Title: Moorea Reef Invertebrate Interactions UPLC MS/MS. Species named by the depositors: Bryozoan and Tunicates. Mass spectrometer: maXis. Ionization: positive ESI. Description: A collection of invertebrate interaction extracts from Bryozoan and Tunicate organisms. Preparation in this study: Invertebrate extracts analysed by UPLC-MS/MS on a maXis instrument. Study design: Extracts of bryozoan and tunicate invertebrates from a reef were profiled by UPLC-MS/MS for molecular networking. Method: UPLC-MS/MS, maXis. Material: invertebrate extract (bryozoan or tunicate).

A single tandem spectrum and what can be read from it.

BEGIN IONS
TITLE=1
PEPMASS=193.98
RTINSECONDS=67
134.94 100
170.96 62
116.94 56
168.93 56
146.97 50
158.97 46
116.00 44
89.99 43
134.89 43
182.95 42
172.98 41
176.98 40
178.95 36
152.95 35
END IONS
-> Likely inorganic or metal-containing ion. Confidence 0.65.
